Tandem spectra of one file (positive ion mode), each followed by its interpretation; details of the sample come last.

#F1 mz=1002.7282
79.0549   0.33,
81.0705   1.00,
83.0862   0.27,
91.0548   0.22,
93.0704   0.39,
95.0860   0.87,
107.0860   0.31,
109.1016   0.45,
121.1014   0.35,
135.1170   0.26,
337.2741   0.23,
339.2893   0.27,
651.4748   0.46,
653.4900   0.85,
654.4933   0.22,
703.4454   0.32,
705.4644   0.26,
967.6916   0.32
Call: Losses from the precursor: H2O + NH3 to 967.6916. Low-mass fragments fit 121.1014 C9H13+, 109.1016 C8H13+, 95.0860 C7H11+, 93.0704 C7H9+, 81.0705 C6H9+. RT = 654 s

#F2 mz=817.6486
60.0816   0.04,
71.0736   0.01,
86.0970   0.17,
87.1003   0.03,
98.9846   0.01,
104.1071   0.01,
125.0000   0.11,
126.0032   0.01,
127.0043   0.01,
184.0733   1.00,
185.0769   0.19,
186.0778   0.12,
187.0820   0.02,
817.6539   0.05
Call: Probably PC 38:1, C46H90NO8P, as [M+H]+. What was isolated is the M+1 isotope of that ion. RT = 654 s

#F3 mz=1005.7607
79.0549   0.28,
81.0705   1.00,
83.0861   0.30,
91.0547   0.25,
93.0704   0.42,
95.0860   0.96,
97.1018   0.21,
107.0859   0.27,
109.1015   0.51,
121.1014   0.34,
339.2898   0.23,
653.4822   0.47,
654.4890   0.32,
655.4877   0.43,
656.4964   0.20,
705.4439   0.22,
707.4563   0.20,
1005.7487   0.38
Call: Low-mass fragments fit 121.1014 C9H13+, 109.1015 C8H13+, 95.0860 C7H11+, 93.0704 C7H9+, 81.0705 C6H9+. RT = 654 s

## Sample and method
Source: Homo sapiens
Extract: chloroform/methanol (2:1)
Material: plasma
Data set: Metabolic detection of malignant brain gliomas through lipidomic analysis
Keywords: Malignant brain gliomas, Lipidomics
Repository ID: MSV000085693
